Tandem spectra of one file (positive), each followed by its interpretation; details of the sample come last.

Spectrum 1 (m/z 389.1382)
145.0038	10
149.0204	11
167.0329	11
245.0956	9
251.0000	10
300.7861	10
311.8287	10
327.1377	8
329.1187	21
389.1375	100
Best ion formula, uncertain: C15H26NaO10+. Observed at 704 s.
Chance of each structure for C15H26O10 [M+Na]+: 20% CC(C)OC1OC(COC(=O)CC(C)(O)CC(=O)O)C(O)C(O)C1O | 3% CC(C)OC1OC(CO)C(OC(=O)CC(C)(O)CC(=O)O)C(O)C1O | 77% other
Annotated peaks: 389.1375: precursor | 329.1187: C13H22NaO8+ | 327.1377: C14H24NaO7+ | 167.0329: C8H7O4+ | 149.0204: C6H6NaO3+

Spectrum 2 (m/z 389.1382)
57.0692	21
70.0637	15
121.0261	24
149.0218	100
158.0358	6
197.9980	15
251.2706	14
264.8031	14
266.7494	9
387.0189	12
By mass alone: 70.0637 C4H8N+, 57.0692 C4H9+. Observed at 732 s.

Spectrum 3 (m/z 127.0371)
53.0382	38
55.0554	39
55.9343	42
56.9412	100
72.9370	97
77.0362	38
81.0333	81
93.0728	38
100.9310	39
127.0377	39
Best ion formula, uncertain: C6H7O3+. This spectrum alone may not be enough to confirm it. Some main peaks are unassigned, so the spectrum may be mixed. Observed at 836 s.

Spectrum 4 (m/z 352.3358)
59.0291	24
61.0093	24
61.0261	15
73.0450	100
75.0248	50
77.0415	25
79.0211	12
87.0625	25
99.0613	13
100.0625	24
Unassigned. Observed at 880 s.

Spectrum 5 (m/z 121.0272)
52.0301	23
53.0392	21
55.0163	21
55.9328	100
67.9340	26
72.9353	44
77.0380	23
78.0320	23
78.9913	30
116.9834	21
Best ion formula, uncertain: C7H5O2+. This scan alone may not settle the call. Some main peaks are unassigned, so the spectrum may be mixed. Observed at 892 s.

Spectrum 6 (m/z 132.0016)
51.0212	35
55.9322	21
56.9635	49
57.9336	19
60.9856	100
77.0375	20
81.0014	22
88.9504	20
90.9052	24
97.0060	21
Likely inorganic or metal-containing ion. This scan alone may not settle the call. Observed at 1031 s.

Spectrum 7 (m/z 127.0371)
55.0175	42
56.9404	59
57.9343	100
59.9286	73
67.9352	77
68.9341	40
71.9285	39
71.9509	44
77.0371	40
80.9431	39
By mass alone: 55.0175 C3H3O+. Observed at 1066 s.

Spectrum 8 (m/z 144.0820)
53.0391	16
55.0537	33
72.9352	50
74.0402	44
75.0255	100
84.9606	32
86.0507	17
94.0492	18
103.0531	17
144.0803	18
By mass alone: 55.0537 C4H7+. Observed at 1072 s.

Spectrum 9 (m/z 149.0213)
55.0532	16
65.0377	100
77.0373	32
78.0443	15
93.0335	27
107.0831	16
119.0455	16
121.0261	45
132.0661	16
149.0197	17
Best ion formula, uncertain: C8H5O3+. Observed at 1118 s.

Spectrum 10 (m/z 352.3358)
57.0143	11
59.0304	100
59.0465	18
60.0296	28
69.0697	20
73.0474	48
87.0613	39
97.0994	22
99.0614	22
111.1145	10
By mass alone: 97.0994 C7H13+, 69.0697 C5H9+. Observed at 1123 s.

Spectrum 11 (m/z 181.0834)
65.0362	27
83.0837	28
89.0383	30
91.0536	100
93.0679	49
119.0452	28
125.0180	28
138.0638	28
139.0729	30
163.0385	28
Best ion formula, uncertain: C10H13O3+. This scan alone may not settle the call. Some main peaks are unassigned, so the spectrum may be mixed. Observed at 1138 s.

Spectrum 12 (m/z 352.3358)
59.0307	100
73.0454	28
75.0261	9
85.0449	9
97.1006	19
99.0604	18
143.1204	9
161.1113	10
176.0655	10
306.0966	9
By mass alone: 97.1006 C7H13+. Observed at 1152 s.

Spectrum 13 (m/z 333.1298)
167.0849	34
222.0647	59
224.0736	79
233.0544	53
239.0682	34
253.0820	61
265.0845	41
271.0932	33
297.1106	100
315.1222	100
Best ion formula, uncertain: C18H21O6+. Some main peaks are unassigned, so the spectrum may be mixed. Observed at 1196 s.

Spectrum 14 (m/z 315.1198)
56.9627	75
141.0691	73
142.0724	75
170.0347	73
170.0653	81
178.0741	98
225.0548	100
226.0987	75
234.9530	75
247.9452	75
Best ion formula, uncertain: C18H19O5+. Another ion of the same compound would help confirm this. Some main peaks are unassigned, so the spectrum may be mixed. Observed at 1198 s.

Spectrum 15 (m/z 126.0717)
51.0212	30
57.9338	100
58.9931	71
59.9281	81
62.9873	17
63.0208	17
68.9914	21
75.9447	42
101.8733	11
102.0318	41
Likely inorganic or metal-containing ion. This scan alone may not settle the call. Observed at 1211 s.

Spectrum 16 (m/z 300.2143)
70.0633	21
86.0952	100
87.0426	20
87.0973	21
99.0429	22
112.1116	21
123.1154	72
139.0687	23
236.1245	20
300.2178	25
C16H30NO4+; most likely C16H29NO4 as [M+H]+. No structure assigned. Observed at 1216 s.
Chance of each structure for C16H29NO4 [M+H]+: 20% CCN1C(C)(C)CC(OC(=O)CCC(=O)OC)CC1(C)C | 80% other
Annotated peaks: 300.2178: precursor | 123.1154: C9H15+ | 112.1116: C7H14N+ | 99.0429: C5H7O2+ | 87.0426: C4H7O2+ | 86.0952: C5H12N+

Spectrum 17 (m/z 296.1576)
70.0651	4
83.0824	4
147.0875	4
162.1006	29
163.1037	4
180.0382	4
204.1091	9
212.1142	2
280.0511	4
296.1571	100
C14H22N3O4+; most likely C14H21N3O4 as [M+H]+. No structure assigned. This scan alone may not settle the call. Observed at 1218 s.
Chance of each structure for C14H21N3O4 [M+H]+: 16% Cc1cc2nc(N)n(CC(O)C(O)C(O)CO)c2cc1C (in silico) | 84% other
Annotated peaks: 296.1571: precursor | 180.0382: C7H6N3O3+ | 162.1006: C9H12N3+ | 70.0651: C4H8N+

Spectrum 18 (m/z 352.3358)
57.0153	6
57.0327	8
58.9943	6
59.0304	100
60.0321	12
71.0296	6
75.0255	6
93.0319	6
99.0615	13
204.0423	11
By mass alone: 57.0327 C3H5O+. Observed at 1232 s.

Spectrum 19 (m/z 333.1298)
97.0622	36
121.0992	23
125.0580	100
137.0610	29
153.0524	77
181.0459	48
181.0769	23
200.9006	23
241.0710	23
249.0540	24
Unassigned. Observed at 1237 s.

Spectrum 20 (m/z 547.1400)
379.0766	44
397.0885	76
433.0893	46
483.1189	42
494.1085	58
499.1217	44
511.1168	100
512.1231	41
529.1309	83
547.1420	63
C26H27O13+; most likely C26H26O13 as [M+H]+. No structure assigned. Observed at 1259 s.

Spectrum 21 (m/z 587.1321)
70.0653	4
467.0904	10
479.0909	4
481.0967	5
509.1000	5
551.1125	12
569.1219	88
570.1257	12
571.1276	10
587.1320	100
C26H28NaO14+; most likely C26H28O14 as [M+Na]+. No structure assigned. Observed at 1259 s.
Annotated peaks: 587.1320: precursor | 569.1219: C26H26NaO13+ | 509.1000: C24H22NaO11+ | 481.0967: C21H21O13+

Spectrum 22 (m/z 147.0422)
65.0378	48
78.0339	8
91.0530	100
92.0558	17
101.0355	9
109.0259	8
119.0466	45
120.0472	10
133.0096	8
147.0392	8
Mass differences fit CO to 119.0466. By mass alone: 91.0530 C7H7+, 78.0339 C5H4N+, 65.0378 C5H5+. Observed at 1267 s.

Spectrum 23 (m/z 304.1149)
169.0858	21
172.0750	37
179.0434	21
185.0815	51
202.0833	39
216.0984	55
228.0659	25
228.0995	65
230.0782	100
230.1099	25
C16H18NO5+; most likely C16H17NO5 as [M+H]+. No structure assigned. Observed at 1273 s.
Annotated peaks: 230.0782: C13H12NO3+ | 228.0995: C14H14NO2+ | 202.0833: C12H12NO2+ | 185.0815: C12H11NO+• | 172.0750: C11H10NO+

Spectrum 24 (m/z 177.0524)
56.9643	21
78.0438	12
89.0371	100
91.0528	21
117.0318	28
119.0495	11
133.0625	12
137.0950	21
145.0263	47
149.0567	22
C10H9O3+; most likely C10H8O3 as [M+H]+. No structure assigned. Observed at 1289 s.
Chance of each structure for C10H10O4 [M+H-H2O]+: 12% IsoFerulic acid, COc1ccc(C=CC(=O)O)cc1O | 88% other
Annotated peaks: 145.0263: C9H5O2+ | 117.0318: C8H5O+ | 91.0528: C7H7+ | 89.0371: C7H5+

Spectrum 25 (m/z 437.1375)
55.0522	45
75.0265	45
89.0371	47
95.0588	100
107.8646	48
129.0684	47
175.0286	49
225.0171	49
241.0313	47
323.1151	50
Best ion formula, uncertain: C19H26NaO10+. This scan alone may not settle the call. Some main peaks are unassigned, so the spectrum may be mixed. Observed at 1295 s.

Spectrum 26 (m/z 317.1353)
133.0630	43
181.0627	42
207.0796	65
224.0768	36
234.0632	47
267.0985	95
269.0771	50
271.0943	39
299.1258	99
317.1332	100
Tentative formulas, best first: C12H22N4O4P+ (92% of fragment height). Mass differences fit H2O to 299.1258, C2H6O to 271.0943. Observed at 1313 s.

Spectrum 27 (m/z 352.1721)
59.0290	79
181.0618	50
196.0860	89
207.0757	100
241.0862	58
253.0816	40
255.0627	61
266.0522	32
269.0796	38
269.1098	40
Best ion formula, uncertain: C18H26NO6+. This scan alone may not settle the call. Some main peaks are unassigned, so the spectrum may be mixed. Observed at 1314 s.

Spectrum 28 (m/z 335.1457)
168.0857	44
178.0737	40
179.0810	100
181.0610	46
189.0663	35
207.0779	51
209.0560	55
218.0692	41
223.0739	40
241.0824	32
Unknown. Observed at 1316 s.

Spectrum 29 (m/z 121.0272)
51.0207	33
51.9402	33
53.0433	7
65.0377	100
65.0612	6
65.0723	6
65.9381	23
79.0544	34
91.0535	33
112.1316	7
C7H5O2+; most likely C7H4O2 as [M+H]+. No structure assigned. Some main peaks are unassigned, so the spectrum may be mixed. Observed at 1321 s.

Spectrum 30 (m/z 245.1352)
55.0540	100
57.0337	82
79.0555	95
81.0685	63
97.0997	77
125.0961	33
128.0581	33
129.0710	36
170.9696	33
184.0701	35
By mass alone: 97.0997 C7H13+, 81.0685 C6H9+, 55.0540 C4H7+. Observed at 1323 s.

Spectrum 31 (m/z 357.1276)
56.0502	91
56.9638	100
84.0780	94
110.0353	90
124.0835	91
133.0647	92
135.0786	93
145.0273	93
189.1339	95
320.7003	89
Best ion formula, uncertain: C18H22NaO6+. Another ion of the same compound would help confirm this. Some main peaks are unassigned, so the spectrum may be mixed. Observed at 1347 s.

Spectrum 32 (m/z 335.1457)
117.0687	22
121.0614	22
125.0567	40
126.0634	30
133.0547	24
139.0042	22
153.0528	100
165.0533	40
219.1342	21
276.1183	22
Best ion formula, uncertain: C18H23O6+. This scan alone may not settle the call. Some main peaks are unassigned, so the spectrum may be mixed. Observed at 1356 s.

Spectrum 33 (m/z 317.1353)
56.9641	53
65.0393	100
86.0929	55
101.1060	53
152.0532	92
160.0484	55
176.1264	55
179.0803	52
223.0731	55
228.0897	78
Composition C18H21O5+; not identified further. This scan alone may not settle the call. Some main peaks are unassigned, so the spectrum may be mixed. Observed at 1377 s.

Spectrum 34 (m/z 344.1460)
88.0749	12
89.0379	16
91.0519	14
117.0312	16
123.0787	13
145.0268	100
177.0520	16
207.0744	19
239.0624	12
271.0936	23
C19H22NO5+; most likely C19H21NO5 as [M+H]+. No structure assigned. Observed at 1396 s.
Annotated peaks: 271.0936: C16H15O4+ | 177.0520: C10H9O3+ | 145.0268: C9H5O2+ | 123.0787: C8H11O+ | 89.0379: C7H5+ | 88.0749: C4H10NO+

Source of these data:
Source: Brachypodium distachyon
Acquired on: 6520 Quadrupole Time-of-Flight LC/MS
Preparation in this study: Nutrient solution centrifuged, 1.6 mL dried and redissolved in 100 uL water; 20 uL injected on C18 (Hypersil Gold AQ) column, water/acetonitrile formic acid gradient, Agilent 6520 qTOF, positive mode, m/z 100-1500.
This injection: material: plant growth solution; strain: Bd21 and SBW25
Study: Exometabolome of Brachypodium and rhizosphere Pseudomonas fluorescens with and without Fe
